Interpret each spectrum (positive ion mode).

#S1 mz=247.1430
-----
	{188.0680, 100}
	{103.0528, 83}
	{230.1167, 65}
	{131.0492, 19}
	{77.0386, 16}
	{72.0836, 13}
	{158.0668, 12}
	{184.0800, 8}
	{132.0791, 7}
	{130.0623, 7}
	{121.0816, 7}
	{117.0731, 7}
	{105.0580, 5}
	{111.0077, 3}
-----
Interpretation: Tentative composition C14H19N2O2+. RT 707 s.

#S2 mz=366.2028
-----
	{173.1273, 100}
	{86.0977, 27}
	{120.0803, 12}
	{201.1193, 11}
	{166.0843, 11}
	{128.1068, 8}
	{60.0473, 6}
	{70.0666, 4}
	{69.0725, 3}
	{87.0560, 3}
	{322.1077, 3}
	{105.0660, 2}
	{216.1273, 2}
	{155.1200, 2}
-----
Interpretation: Tentative composition C18H28N3O5+. This scan alone may not settle the call. RT 700 s.

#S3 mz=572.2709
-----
	{217.1160, 100}
	{364.1860, 75}
	{554.2559, 63}
	{572.2681, 35} C28H38N5O8+ (precursor)
	{346.1708, 28} C13H24N5O6+
	{70.0684, 23}
	{120.0818, 19} C8H10N+
	{554.2148, 13}
	{181.0956, 11}
	{245.1240, 10} C9H17N4O4+
	{199.1059, 8}
	{318.1800, 6}
	{379.1349, 6}
	{536.2559, 5}
-----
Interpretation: Tentative composition C28H38N5O8+. Estimated probability 0.54. RT 706 s.

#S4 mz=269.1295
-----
	{222.0946, 100}
	{204.0804, 74} C15H10N+ loss of CH7NO2
	{194.0960, 53} C14H12N+ loss of C2H5NO2
	{251.1185, 51} C16H15N2O+ loss of H2O
	{223.1430, 49}
	{195.1491, 49}
	{167.0761, 41}
	{193.0886, 38} C14H11N+•
	{70.0660, 35} C4H8N+
	{180.0740, 34}
	{179.0733, 22} C13H9N+•
	{152.0614, 21} C12H8+•
	{155.0804, 20}
	{191.0715, 20}
-----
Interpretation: Tentative composition C16H17N2O2+. Estimated probability 0.66. RT 698 s.
Structure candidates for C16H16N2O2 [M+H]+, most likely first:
0.23 Lysergic acid, CN1CC(C(=O)O)C=C2c3cccc4[nH]cc(c34)CC21
0.08 Rugulovasine B, CNC1Cc2c[nH]c3cccc(c23)C12C=C(C)C(=O)O2
0.04 CN1CC(C(=O)O)=CC2c3cccc4[nH]cc(c34)CC21
0.65 something else

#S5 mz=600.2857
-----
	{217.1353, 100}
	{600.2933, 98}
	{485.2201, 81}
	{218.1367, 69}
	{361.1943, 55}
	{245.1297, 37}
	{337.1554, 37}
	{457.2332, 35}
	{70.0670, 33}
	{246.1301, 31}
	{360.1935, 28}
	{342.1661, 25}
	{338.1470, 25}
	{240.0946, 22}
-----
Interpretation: Ion C29H39N6O8+, likely [M+H]+ of C29H38N6O8; structure open. What was isolated is the M+1 isotope of that ion. Estimated probability 0.72. RT 705 s.

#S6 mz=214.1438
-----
	{86.0977, 100} C5H12N+
	{59.0490, 41} C3H7O+
	{87.0470, 25}
	{87.0396, 17}
	{81.0674, 11}
	{77.0411, 11}
	{84.9612, 6}
	{69.0667, 5}
-----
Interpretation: Ion C11H20NO3+, likely [M+H]+ of C11H19NO3; structure open. Estimated probability 0.81. RT 701 s.

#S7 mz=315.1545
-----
	{128.0716, 100} C6H10NO2+
	{197.1304, 100} C10H17N2O2+
	{84.0450, 71} C4H6NO+
	{86.0973, 43} C5H12N+
	{129.0675, 28}
	{225.1240, 25} C11H17N2O3+ loss of C3H6O3
	{82.0628, 21}
	{156.1424, 13}
	{187.0907, 13}
	{181.0709, 13} C6H13O6+
	{178.0753, 12} C9H10N2O2+•
	{269.1278, 11} C13H19NO5+•
	{215.1047, 10} C9H15N2O4+
	{297.1172, 8}
-----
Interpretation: Tentative composition C14H23N2O6+. Estimated probability 0.54. RT 710 s.

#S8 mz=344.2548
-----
	{185.1646, 100} C10H21N2O+
	{86.0972, 67} C5H12N+
	{72.0824, 62}
	{213.1584, 35}
	{245.1854, 24} C12H25N2O3+ loss of C5H9NO
	{55.0563, 10}
	{132.0969, 6}
	{327.0750, 6}
	{245.1661, 3}
	{298.1201, 2}
	{70.0684, 2}
	{280.1249, 2}
	{178.0601, 2}
	{256.0985, 2}
-----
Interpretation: Ion C17H34N3O4+, likely [M+H]+ of C17H33N3O4; structure open. Another ion of the same compound would help confirm this. Estimated probability 0.80. RT 698 s.

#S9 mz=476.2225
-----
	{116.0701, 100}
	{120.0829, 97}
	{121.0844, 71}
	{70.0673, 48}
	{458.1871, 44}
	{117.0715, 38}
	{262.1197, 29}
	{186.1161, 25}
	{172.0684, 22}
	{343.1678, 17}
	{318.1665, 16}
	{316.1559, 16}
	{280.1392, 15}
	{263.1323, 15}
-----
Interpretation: Tentative composition C23H31N4O7+. What was isolated is the M+1 isotope of that ion. Estimated probability 0.88. RT 702 s.

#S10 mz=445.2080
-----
	{120.0800, 100} C8H10N+
	{116.0703, 79} C5H10NO2+
	{341.0262, 46}
	{70.0691, 40}
	{245.1606, 24} C10H21N4O3+
	{263.1413, 22} C14H19N2O3+
	{234.1113, 20}
	{171.0904, 17}
	{437.2141, 16}
	{72.0844, 14}
	{183.0797, 13}
	{144.0708, 13}
	{160.0804, 12}
	{155.0840, 12}
-----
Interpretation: Tentative composition C22H29N4O6+. Estimated probability 0.85. RT 697 s.

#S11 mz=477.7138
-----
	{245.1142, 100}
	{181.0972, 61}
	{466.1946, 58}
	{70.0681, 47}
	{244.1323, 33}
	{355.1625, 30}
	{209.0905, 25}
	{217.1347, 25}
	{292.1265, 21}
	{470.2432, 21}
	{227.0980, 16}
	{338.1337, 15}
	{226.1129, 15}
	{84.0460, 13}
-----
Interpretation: Unknown. RT 702 s.

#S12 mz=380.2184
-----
	{86.0983, 100}
	{187.1428, 80}
	{267.1347, 79} C13H19N2O4+
	{166.0857, 76} C9H12NO2+
	{215.1389, 74} C10H19N2O3+
	{142.1229, 70} C8H16NO+
	{120.0792, 68}
	{152.1067, 36} C9H14NO+
	{74.0618, 33}
	{249.1223, 29}
	{169.1318, 27}
	{203.1189, 18} C12H15N2O+
	{362.1965, 16}
	{277.1252, 16}
-----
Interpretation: Ion formula C19H30N3O5+; adduct and structure open. Class: Polypeptides. Estimated probability 1.00. RT 709 s.

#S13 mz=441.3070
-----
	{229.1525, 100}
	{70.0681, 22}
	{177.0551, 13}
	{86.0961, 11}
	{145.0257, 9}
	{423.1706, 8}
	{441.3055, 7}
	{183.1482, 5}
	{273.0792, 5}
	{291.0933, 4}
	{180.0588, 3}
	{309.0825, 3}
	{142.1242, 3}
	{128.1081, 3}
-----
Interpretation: Ion C22H41N4O5+, likely [M+H]+ of C22H40N4O5; structure open. RT 702 s.

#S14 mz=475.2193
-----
	{120.0812, 100} C8H10N+
	{116.0713, 71} C5H10NO2+
	{263.1389, 41} C14H19N2O3+
	{70.0669, 29}
	{475.2238, 18} C23H31N4O7+ (precursor)
	{342.1487, 13}
	{332.1598, 9} C17H22N3O4+
	{314.1457, 7}
	{195.0736, 7} C4H11N4O5+
	{219.1573, 6}
	{167.0739, 6}
	{140.0720, 6} C7H10NO2+
	{112.0789, 5}
	{185.0922, 4} C8H13N2O3+
-----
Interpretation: Ion C23H31N4O7+, likely [M+H]+ of C23H30N4O7; structure open. Estimated probability 0.74. RT 700 s.
Structure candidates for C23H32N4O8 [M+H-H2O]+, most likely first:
0.13 CC(O)C(NC(=O)C(N)CCC(=O)O)C(=O)NC(Cc1ccccc1)C(=O)N1CCCC1C(=O)O (in silico)
0.87 something else

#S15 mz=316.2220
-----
	{86.0978, 100} C5H12N+
	{157.1330, 68} C8H17N2O+
	{270.1243, 30}
	{206.0889, 17}
	{185.1231, 16}
	{172.0796, 16}
	{161.0079, 15}
	{105.0718, 12}
	{198.1312, 8}
	{70.0697, 5}
	{55.0596, 4}
-----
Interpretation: Ion C15H30N3O4+, likely [M+H]+ of C15H29N3O4; structure open. This scan alone may not settle the call. Estimated probability 0.85. RT 706 s.
Structure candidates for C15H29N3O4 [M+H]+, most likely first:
0.06 Ala-Ile-Ile, CCC(C)C(NC(=O)C(NC(=O)C(C)N)C(C)CC)C(=O)O
0.05 Ala-Ile-Leu, CCC(C)C(NC(=O)C(C)N)C(=O)NC(CC(C)C)C(=O)O
0.04 Ala-Leu-Ile, CCC(C)C(NC(=O)C(CC(C)C)NC(=O)C(C)N)C(=O)O
0.03 Ala-Leu-Leu, CC(C)CC(NC(=O)C(CC(C)C)NC(=O)C(C)N)C(=O)O
0.82 something else

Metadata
Source given for the study: vinegar
Instrument: Agilent 5977B,  TripleTOF5600
Sample metadata: material: commercial vinegar
Title: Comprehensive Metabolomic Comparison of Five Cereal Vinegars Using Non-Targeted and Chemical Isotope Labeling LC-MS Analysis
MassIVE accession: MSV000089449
